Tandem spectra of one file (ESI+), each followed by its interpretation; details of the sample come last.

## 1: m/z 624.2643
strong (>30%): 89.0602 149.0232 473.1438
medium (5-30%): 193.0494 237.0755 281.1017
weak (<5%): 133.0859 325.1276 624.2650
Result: Likely formula C30H38O13 ([M+NH4]+, ion C30H42NO13+). Eluted at 5.2 min.
Assigned peaks: 89.0602 = C4H9O2+; 133.0859 = C6H13O3+; 149.0232 = C8H5O3+; 193.0494 = C10H9O4+; 237.0755 = C12H13O5+; 281.1017 = C14H17O6+; 624.2650 = C30H42NO13+ precursor

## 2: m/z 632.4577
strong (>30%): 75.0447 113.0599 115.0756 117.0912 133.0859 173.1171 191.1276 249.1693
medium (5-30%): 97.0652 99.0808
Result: [M+NH4]+ of C30H62O12; a weak lead is CC(O)COC(C)COC(C)COC(COCC(C)OCC(C)OC(C)CO)COCC(C)OCC(C)OC(C)CO or something close to it. Eluted at 5.4 min.
Assigned peaks: 75.0447 = C3H7O2+; 97.0652 = C6H9O+; 99.0808 = C6H11O+; 113.0599 = C6H9O2+; 115.0756 = C6H11O2+; 117.0912 = C6H13O2+; 133.0859 = C6H13O3+; 173.1171 = C9H17O3+; 191.1276 = C9H19O4+; 249.1693 = C12H25O5+

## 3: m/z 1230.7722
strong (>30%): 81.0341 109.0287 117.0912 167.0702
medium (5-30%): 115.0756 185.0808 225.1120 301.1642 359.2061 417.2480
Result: Small ions: 117.0912 C6H13O2+, 115.0756 C6H11O2+, 109.0287 C6H5O2+, 81.0341 C5H5O+. Eluted at 5.3 min.

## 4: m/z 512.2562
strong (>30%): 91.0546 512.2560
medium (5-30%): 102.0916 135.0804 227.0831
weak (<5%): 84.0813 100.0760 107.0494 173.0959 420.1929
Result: Likely formula C30H38ClNO4 ([M+H]+, ion C30H39ClNO4+). Eluted at 5.4 min.
Assigned peaks: 84.0813 = C5H10N+; 91.0546 = C7H7+; 102.0916 = C5H12NO+; 135.0804 = C9H11O+; 173.0959 = C12H13O+; 227.0831 = C12H16ClO2+; 420.1929 = C23H31ClNO4+; 512.2560 = C30H39ClNO4+ precursor
Chance of each structure for C30H38ClNO4 [M+H]+: CCN(Cc1ccccc1)CC(O)COc1ccc(C(C)(C)c2ccc(OCC(O)CCl)cc2)cc1 (in silico): 0.16; none of these: 0.84

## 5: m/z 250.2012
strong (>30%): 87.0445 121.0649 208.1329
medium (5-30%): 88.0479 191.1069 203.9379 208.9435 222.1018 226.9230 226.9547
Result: Best ion formula, uncertain: C12H28NO4+. Eluted at 5.3 min.
Assigned peaks: 87.0445 = C4H7O2+; 121.0649 = C8H9O+

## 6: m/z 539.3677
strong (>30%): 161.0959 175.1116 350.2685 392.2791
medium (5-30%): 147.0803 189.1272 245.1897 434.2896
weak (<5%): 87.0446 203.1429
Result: Formula candidates: C29H51N2O7+, score 0.15. Eluted at 5.4 min.

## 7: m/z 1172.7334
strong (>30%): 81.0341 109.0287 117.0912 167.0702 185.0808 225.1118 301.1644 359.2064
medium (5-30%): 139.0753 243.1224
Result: Small ions: 117.0912 C6H13O2+, 109.0287 C6H5O2+, 81.0341 C5H5O+. Eluted at 5.3 min.

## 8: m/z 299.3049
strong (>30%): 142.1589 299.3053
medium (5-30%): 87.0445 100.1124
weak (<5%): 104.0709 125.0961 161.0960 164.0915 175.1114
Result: [M+H]+ of C18H38N2O; best candidate, uncertain: N,N-dibutyl-2-(dibutylamino)acetamide, CCCCN(CCCC)CC(=O)N(CCCC)CCCC. Class: Carboxylic acids and derivatives. Eluted at 5.3 min.
Assigned peaks: 100.1124 = C6H14N+; 142.1589 = C9H20N+; 299.3053 = C18H39N2O+ precursor
Chance of each structure for C18H38N2O [M+H]+: N,N-dibutyl-2-(dibutylamino)acetamide, CCCCN(CCCC)CC(=O)N(CCCC)CCCC: 0.52; none of these: 0.48

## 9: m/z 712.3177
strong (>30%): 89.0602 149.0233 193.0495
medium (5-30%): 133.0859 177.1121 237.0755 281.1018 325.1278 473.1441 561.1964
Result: Likely formula C34H46O15 ([M+NH4]+, ion C34H50NO15+). Eluted at 5.3 min.
Assigned peaks: 89.0602 = C4H9O2+; 133.0859 = C6H13O3+; 149.0233 = C8H5O3+; 177.1121 = C8H17O4+; 193.0495 = C10H9O4+; 237.0755 = C12H13O5+; 281.1018 = C14H17O6+; 325.1278 = C16H21O7+

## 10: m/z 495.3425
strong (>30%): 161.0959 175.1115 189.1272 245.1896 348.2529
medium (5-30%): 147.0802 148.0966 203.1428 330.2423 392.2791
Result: Best ion formula, uncertain: C25H48N2NaO6+. Another ion of the same compound would help confirm this. Eluted at 5.1 min.
Assigned peaks: 147.0802 = C10H11O+; 148.0966 = C6H14NO3+; 161.0959 = C11H13O+; 175.1115 = C12H15O+; 189.1272 = C13H17O+; 203.1428 = C14H19O+; 245.1896 = C17H25O+; 392.2791 = C23H38NO4+

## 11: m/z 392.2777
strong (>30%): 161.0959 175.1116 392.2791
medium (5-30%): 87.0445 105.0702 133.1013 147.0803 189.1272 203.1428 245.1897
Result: Small ions: 133.1013 C10H13+, 105.0702 C8H9+, 87.0445 C4H7O2+. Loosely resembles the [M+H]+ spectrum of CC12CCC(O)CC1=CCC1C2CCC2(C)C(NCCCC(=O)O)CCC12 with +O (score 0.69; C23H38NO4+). Eluted at 5.2 min.

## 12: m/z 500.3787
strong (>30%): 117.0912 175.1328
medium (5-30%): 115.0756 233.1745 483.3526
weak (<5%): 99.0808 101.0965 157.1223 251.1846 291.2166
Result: [M+NH4]+ of C24H50O9, probably PPG (8), CC(O)COC(C)COC(C)COC(C)COC(C)COC(C)COC(C)COC(C)CO. Eluted at 5.4 min.
Assigned peaks: 99.0808 = C6H11O+; 101.0965 = C6H13O+; 115.0756 = C6H11O2+; 117.0912 = C6H13O2+; 175.1328 = C9H19O3+; 233.1745 = C12H25O4+; 483.3526 = C24H51O9+
Chance of each structure for C24H50O9 [M+NH4]+: PPG (8), CC(O)COC(C)COC(C)COC(C)COC(C)COC(C)COC(C)COC(C)CO: 0.77; OCCCOCCCOCCCOCCCOCCCOCCCOCCCOCCCO: 0.05; CC(O)COC(C)COC(C)COC(C)COCC(C)OCC(C)OCC(C)OCC(C)O: 0.04; none of these: 0.14

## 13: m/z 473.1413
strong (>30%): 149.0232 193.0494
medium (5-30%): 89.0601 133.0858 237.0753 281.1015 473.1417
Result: [M+H]+ of C24H24O10; a weak lead is O=C1OCCOCCOC(=O)c2ccccc2C(=O)OCCOCCOC(=O)c2ccccc21 or something close to it. Eluted at 5.2 min.
Assigned peaks: 89.0601 = C4H9O2+; 133.0858 = C6H13O3+; 149.0232 = C8H5O3+; 193.0494 = C10H9O4+; 237.0753 = C12H13O5+; 281.1015 = C14H17O6+; 473.1417 = C24H25O10+ precursor
Chance of each structure for C24H24O10 [M+H]+: O=C1OCCOCCOC(=O)c2ccccc2C(=O)OCCOCCOC(=O)c2ccccc21: 0.33; O=C1OCCOCCOC(=O)c2ccc(cc2)C(=O)OCCOCCOC(=O)c2ccc1cc2: 0.10; none of these: 0.57

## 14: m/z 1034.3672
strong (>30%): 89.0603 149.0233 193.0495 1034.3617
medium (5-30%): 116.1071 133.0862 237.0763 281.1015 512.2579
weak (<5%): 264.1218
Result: Small ions: 133.0862 C6H13O3+, 116.1071 C6H14NO+, 89.0603 C4H9O2+. Commonly read as 89.0603 (polyethylene glycol unit), though other structures fit. Eluted at 5.4 min.

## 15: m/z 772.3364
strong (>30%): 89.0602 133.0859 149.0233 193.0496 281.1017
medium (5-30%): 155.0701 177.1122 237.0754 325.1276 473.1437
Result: Best ion formula, uncertain: C36H54NO17+. Eluted at 5.4 min.
Assigned peaks: 89.0602 = C4H9O2+; 133.0859 = C6H13O3+; 149.0233 = C8H5O3+; 155.0701 = C8H11O3+; 177.1122 = C8H17O4+; 193.0496 = C10H9O4+; 237.0754 = C12H13O5+; 281.1017 = C14H17O6+; 325.1276 = C16H21O7+
Chance of each structure for C36H50O17 [M+NH4]+: O=C(OCCOCCOCCOCCO)c1ccccc1C(=O)OCCOCCOC(=O)c1ccccc1C(=O)OCCOCCOCCOCCO (in silico): 0.14; none of these: 0.86

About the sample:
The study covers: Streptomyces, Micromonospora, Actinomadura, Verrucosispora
Mass spectrometer: Q Exactive
Sample metadata: material: bacterial culture crude extract; method: Q Exactive, C18, positive mode; time: 7 days; strain: PTE-005; extract: ethyl acetate; medium: medium A1
Study: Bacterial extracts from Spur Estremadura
